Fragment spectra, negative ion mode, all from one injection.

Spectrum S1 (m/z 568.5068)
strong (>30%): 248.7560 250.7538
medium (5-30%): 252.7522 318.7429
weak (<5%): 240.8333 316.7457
Reads as inorganic or metal-containing ion. Observed at 6.2 min.

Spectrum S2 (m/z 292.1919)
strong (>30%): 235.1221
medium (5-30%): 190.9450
C17H26NO3-; most likely C17H27NO3 as [M-H]-. No structure assigned. This scan alone may not settle the call. Observed at 6.3 min.
Peak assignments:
  235.1221 C13H17NO3-•

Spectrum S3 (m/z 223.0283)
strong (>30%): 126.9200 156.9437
Reads as inorganic or metal-containing ion. This scan alone may not settle the call. Observed at 6.3 min.

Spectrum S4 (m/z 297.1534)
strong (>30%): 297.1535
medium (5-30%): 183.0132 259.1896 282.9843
C16H25O3S-; most likely C16H26O3S as [M-H]-. No structure assigned. Likely class: Benzene and substituted derivatives. This scan alone may not settle the call. Observed at 6.6 min.
Ranked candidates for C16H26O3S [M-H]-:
  4-decan-3-ylbenzenesulfonic acid, CCCCCCCC(CC)c1ccc(S(=O)(=O)O)cc1, p=17%
  4-decan-2-ylbenzenesulfonic acid, CCCCCCCCC(C)c1ccc(S(=O)(=O)O)cc1, p=6%
  4-decylbenzenesulfonic acid, CCCCCCCCCCc1ccc(S(=O)(=O)O)cc1, p=4%
  4-decan-5-ylbenzenesulfonic acid, CCCCCC(CCCC)c1ccc(S(=O)(=O)O)cc1, p=4%
  C10-LAS, CCCCCCC(CCC)c1ccc(S(=O)(=O)O)cc1, p=3%
  none of these, p=66%
Peak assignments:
  297.1535 C16H25O3S- precursor
  183.0132 C8H7O3S-

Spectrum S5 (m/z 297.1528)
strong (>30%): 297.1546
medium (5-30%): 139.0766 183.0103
Ion formula C16H25O3S-; adduct and structure open. This scan alone may not settle the call. Observed at 6.7 min.

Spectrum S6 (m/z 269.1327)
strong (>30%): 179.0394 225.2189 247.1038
Reads as multiply charged ion. This ion alone may not settle the call. Observed at 6.8 min.

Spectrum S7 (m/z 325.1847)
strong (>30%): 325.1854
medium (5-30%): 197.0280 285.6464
C18H29O3S-; most likely C18H30O3S as [M-H]-. No structure assigned. Likely class: Benzene and substituted derivatives. This scan alone may not settle the call. Observed at 6.8 min.
Peak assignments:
  325.1854 C18H29O3S- precursor
  197.0280 C9H9O3S-

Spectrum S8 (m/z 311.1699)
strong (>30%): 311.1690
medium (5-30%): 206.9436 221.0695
Ion formula C17H27O3S-; adduct and structure open. This scan alone may not settle the call. Observed at 6.8 min.

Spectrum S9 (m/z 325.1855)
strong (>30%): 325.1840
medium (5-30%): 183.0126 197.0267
Ion formula C18H29O3S-; adduct and structure open. This scan alone may not settle the call. Observed at 6.8 min.

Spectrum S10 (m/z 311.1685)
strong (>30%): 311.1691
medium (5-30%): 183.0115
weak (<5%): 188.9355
C17H27O3S-; most likely C17H28O3S as [M-H]-. No structure assigned. Likely class: Benzene and substituted derivatives. Observed at 6.9 min.
Ranked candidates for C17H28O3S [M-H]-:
  4-undecan-3-ylbenzenesulfonic acid, CCCCCCCCC(CC)c1ccc(S(=O)(=O)O)cc1, p=14%
  4-undecylbenzenesulfonic acid, CCCCCCCCCCCc1ccc(S(=O)(=O)O)cc1, p=11%
  C11-LAS, CCCCCCC(CCCC)c1ccc(S(=O)(=O)O)cc1, p=6%
  4-undecan-6-ylbenzenesulfonic acid, CCCCCC(CCCCC)c1ccc(S(=O)(=O)O)cc1, p=4%
  4-undecan-4-ylbenzenesulfonic acid, CCCCCCCC(CCC)c1ccc(S(=O)(=O)O)cc1 (in silico), p=3%
  none of these, p=62%
Peak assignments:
  311.1691 C17H27O3S- precursor
  183.0115 C8H7O3S-

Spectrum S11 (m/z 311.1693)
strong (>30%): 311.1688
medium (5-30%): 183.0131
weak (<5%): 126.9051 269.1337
Tentatively C11-LAS, CCCCCCC(CCCC)c1ccc(S(=O)(=O)O)cc1 or a related isomer (C17H28O3S, [M-H]-). Observed at 6.9 min.
Ranked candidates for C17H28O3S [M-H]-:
  C11-LAS, CCCCCCC(CCCC)c1ccc(S(=O)(=O)O)cc1, p=42%
  4-undecan-3-ylbenzenesulfonic acid, CCCCCCCCC(CC)c1ccc(S(=O)(=O)O)cc1, p=10%
  4-undecylbenzenesulfonic acid, CCCCCCCCCCCc1ccc(S(=O)(=O)O)cc1, p=4%
  none of these, p=44%
Peak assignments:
  311.1688 C17H27O3S- precursor
  183.0131 C8H7O3S-

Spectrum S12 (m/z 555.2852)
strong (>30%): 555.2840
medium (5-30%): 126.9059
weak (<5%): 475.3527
Ion formula probably C25H47O11S-. This scan alone may not settle the call. Observed at 7.0 min.

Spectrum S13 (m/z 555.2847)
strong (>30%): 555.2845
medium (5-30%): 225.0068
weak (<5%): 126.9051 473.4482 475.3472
Ion formula probably C25H47O11S-. This scan alone may not settle the call. Observed at 7.0 min.

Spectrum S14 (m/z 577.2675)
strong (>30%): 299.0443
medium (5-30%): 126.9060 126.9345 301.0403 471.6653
Tentatively the lipid SQMG 16:0 (C25H48O11S, [M+Na-2H]-). This ion alone may not settle the call. Observed at 7.0 min.
Peak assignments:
  299.0443 C9H15O9S-

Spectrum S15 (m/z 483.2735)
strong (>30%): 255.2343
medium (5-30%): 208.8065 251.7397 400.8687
Ion formula probably C22H44O9P-. Observed at 7.1 min.

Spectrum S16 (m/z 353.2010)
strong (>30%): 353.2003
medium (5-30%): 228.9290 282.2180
Ion formula probably C16H33O6S-. This ion alone may not settle the call. Observed at 7.1 min.

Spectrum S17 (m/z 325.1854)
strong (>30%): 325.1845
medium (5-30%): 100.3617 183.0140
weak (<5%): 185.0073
Ion formula C18H29O3S-; adduct and structure open. This scan alone may not settle the call. Observed at 7.1 min.

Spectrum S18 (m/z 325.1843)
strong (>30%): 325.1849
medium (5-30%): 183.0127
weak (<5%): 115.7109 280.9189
C18H29O3S-; most likely C18H30O3S as [M-H]-. No structure assigned. Likely class: Benzene and substituted derivatives. This scan alone may not settle the call. Observed at 7.1 min.
Ranked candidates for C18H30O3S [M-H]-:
  4-dodecan-3-ylbenzenesulfonic acid, CCCCCCCCCC(CC)c1ccc(S(=O)(=O)O)cc1, p=16%
  4-dodecan-6-ylbenzenesulfonic acid, CCCCCCC(CCCCC)c1ccc(S(=O)(=O)O)cc1, p=11%
  4-dodecan-2-ylbenzenesulfonic acid, CCCCCCCCCCC(C)c1ccc(S(=O)(=O)O)cc1, p=6%
  Dodecylbenzenesulfonic acid, CCCCCCCCCCCCc1ccc(S(=O)(=O)O)cc1, p=5%
  none of these, p=62%
Peak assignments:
  325.1849 C18H29O3S- precursor
  183.0127 C8H7O3S-

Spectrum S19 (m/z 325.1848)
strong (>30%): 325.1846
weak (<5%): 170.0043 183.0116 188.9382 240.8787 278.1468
Likely Dodecylbenzenesulfonic acid, CCCCCCCCCCCCc1ccc(S(=O)(=O)O)cc1 or a close isomer (C18H30O3S, [M-H]-). Observed at 7.2 min.

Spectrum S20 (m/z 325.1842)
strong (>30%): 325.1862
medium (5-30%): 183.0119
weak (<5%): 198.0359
Tentatively Dodecylbenzenesulfonic acid, CCCCCCCCCCCCc1ccc(S(=O)(=O)O)cc1 or a related isomer (C18H30O3S, [M-H]-). Likely class: Benzene and substituted derivatives. This scan alone may not settle the call. Observed at 7.2 min.
Ranked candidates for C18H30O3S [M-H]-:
  Dodecylbenzenesulfonic acid, CCCCCCCCCCCCc1ccc(S(=O)(=O)O)cc1, p=30%
  4-dodecan-3-ylbenzenesulfonic acid, CCCCCCCCCC(CC)c1ccc(S(=O)(=O)O)cc1, p=8%
  2-dodecylbenzenesulfonic acid, CCCCCCCCCCCCc1ccccc1S(=O)(=O)O, p=5%
  4-(4,6,8-trimethylnonan-2-yl)benzenesulfonic acid, CC(C)CC(C)CC(C)CC(C)c1ccc(S(=O)(=O)O)cc1, p=4%
  none of these, p=53%
Peak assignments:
  325.1862 C18H29O3S- precursor
  198.0359 C9H10O3S-•
  183.0119 C8H7O3S-

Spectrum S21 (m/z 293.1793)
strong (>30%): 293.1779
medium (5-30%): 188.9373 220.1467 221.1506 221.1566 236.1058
C14H29O4S-; most likely C14H30O4S as [M-H]-. No structure assigned. Observed at 7.2 min.

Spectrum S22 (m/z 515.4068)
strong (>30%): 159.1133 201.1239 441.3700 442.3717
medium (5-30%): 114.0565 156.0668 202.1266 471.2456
No formula scored well. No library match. Observed at 7.5 min.

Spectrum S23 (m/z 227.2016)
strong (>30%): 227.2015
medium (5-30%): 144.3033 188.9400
Ion formula C14H27O2-; adduct and structure open. This scan alone may not settle the call. Observed at 7.9 min.

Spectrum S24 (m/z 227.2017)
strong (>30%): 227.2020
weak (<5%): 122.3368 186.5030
Ion formula C14H27O2-; adduct and structure open. This scan alone may not settle the call. Observed at 8.0 min.

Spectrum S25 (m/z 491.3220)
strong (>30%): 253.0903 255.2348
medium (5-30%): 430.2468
Ion formula probably C25H47O9-. This scan alone may not settle the call. Observed at 8.0 min.

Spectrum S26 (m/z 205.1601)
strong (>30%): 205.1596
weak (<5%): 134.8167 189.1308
Ion formula C14H21O-; adduct and structure open. This scan alone may not settle the call. Observed at 8.2 min.

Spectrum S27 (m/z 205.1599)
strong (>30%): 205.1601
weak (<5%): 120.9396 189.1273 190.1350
Ion formula C14H21O-; adduct and structure open. This scan alone may not settle the call. Observed at 8.3 min.

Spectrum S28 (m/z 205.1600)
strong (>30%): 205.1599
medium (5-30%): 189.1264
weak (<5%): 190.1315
Ion formula C14H21O-; adduct and structure open. This scan alone may not settle the call. Observed at 8.3 min.

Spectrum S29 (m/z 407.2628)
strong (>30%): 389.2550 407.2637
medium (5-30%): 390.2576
Ion formula probably C24H39O3S-. This scan alone may not settle the call. Observed at 8.4 min.

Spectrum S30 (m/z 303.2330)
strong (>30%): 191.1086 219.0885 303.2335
Ion formula C20H31O2-; adduct and structure open. This scan alone may not settle the call. Observed at 8.4 min.

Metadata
Organism: Asparagopsis taxiformis
Mass spectrometer: Bruker timsTOF
Preparation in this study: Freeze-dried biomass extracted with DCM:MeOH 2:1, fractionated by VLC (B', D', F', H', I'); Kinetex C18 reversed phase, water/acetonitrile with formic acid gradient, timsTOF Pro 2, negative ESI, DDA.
Sampling year: 2022
Extract: crude extract
Time: Fall
Material: gametophyte thalli
Sample metadata: chromatography: Reversed phase; Phenomenex Kinetex C18 (50 x 2.1mm,1.7um)
Dataset: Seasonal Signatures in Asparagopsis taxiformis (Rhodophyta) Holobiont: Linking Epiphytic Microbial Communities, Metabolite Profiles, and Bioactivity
